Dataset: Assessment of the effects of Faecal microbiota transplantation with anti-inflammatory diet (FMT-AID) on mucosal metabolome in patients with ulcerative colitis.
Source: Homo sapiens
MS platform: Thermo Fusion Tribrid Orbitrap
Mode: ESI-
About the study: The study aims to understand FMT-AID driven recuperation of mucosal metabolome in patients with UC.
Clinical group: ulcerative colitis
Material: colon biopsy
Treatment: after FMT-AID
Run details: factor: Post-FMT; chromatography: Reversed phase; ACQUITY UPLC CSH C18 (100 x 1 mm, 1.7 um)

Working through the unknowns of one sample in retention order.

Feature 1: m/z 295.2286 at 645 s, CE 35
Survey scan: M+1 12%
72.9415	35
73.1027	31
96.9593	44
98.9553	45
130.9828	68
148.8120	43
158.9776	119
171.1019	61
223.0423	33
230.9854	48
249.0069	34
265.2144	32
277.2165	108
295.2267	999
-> Ion formula C18H31O3-; adduct and structure open. This scan alone may not settle the call.

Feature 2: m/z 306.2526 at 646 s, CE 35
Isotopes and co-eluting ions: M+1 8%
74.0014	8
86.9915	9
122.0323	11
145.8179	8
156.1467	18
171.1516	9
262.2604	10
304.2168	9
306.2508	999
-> Ion formula C20H33O2-; adduct and structure open. The selected precursor is its M+1 isotope peak.

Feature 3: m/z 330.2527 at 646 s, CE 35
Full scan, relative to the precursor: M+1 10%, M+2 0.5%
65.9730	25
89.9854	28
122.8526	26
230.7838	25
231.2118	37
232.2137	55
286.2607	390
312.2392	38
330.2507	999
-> Ion formula probably C22H33O2-. The selected precursor is its M+1 isotope peak.

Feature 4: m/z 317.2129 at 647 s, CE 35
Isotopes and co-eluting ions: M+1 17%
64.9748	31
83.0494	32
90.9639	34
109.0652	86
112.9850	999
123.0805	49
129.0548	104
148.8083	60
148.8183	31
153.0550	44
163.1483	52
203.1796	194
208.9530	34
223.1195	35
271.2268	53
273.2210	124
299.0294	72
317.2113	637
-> Ion formula C20H29O3-; adduct and structure open.

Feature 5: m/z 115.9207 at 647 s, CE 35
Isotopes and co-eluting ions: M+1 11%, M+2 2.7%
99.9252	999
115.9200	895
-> Likely inorganic or metal-containing ion. This scan alone may not settle the call.

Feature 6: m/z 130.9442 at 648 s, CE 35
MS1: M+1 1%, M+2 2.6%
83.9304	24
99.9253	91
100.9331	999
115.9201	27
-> Likely inorganic or metal-containing ion.

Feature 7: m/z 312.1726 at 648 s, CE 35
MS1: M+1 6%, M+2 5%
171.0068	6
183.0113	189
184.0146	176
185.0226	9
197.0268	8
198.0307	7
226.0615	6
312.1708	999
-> C17H27O3S-; most likely C17H28O3S as [M-H]-. No structure assigned. Likely class: Benzene and substituted derivatives. The selected precursor is its M+1 isotope peak.

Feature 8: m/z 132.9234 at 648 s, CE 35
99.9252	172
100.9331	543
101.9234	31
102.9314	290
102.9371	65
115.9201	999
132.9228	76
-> Likely inorganic or metal-containing ion.

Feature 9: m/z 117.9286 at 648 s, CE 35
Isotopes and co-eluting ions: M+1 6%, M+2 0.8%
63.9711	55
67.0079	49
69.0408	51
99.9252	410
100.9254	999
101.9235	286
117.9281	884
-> Likely inorganic or metal-containing ion. This scan alone may not settle the call.

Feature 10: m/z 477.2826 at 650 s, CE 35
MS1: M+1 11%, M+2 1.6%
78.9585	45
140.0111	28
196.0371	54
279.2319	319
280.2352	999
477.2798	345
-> Ion formula C23H43NO7P-; adduct and structure open. The selected precursor is its M+1 isotope peak.

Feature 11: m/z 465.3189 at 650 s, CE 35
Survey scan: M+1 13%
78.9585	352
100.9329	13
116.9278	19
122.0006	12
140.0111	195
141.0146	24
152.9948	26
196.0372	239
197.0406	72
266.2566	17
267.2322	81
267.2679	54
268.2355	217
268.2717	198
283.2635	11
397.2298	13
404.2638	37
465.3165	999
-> A weak lead: LPE O-18:1, C23H48NO6P, [M-H]-. The selected precursor is its M+1 isotope peak.

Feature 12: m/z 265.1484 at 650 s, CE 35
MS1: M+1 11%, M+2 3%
78.9585	209
79.9566	21
96.9595	999	HO4S-
265.1466	877	C12H25O4S- (precursor)
-> Likely Dodecyl sulfate, CCCCCCCCCCCCOS(=O)(=O)O or a close isomer (C12H26O4S, [M-H]-). Likely class: Organic sulfuric acids and derivatives.
Ranked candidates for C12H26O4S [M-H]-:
0.90 Dodecyl sulfate, CCCCCCCCCCCCOS(=O)(=O)O
0.10 something else

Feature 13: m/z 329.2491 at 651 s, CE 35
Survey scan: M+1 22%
52.0509	19
60.0396	17
69.9223	18
73.9775	17
80.0477	18
102.9330	163
127.1112	22
146.9228	110
192.9282	22
218.2546	21
231.2111	97	C17H27-
233.1987	19
234.8605	21
283.2629	134
285.2576	459	C21H33-
311.2375	23	C22H31O-
329.2475	999	C22H33O2- (precursor)
-> Likely the lipid FA 22:5 (C22H34O2, [M-H]-).

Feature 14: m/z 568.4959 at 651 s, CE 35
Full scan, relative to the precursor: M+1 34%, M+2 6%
78.9585	72
140.0112	54
152.9951	34
196.0372	146
214.0477	49
223.2059	84	C15H27O-
237.2214	83	C16H29O-
249.2210	43	C17H29O-
254.2480	67	C16H32NO-
255.2325	35
259.2421	107	C19H31-
280.2634	259	C18H34NO-
283.2634	70	C18H35O2-
303.2318	962	C20H31O2-
492.4774	44	C32H62NO2-
500.2765	999
508.3411	33
522.4871	791	C33H64NO3-
-> Ion formula C34H66NO5-; adduct and structure open. Likely class: Sphingolipids.

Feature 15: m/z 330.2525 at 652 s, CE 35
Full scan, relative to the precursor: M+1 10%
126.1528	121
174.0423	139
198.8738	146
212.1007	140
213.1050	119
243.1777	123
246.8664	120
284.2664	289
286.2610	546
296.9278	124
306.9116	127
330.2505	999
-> Ion formula C22H33O2-; adduct and structure open. The selected precursor is its M+1 isotope peak.
